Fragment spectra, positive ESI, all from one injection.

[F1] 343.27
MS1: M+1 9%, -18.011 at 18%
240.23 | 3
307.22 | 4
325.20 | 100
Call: Ion formula probably C20H39O2S+. The call may need more than this one scan. Eluted at 4007 s. Energy setting: 35.

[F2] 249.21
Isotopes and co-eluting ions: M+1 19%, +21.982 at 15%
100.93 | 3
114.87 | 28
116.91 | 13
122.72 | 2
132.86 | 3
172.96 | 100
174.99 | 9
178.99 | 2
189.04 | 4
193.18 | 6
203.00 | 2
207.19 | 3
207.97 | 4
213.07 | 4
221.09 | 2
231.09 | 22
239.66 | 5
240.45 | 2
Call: Ion formula probably C13H29O4+. The call may need more than this one scan. Eluted at 4024 s. Energy setting: 35.

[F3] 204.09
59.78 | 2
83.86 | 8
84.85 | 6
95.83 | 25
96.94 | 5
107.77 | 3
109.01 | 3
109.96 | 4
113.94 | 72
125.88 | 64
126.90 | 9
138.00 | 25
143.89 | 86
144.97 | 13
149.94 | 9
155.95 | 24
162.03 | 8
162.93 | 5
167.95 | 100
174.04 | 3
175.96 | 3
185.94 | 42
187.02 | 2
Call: Ion formula probably C8H14NO5+. The call may need more than this one scan. Eluted at 4021 s. Energy setting: 35.

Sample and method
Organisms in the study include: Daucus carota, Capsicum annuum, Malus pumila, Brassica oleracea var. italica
Instrument: LTQ-FT (Thermo Fisher Scientific)
This injection: organism: Cucurbita maxima; tissue: fruit; isolate: KDRI2022_SE62_KP014
Dataset: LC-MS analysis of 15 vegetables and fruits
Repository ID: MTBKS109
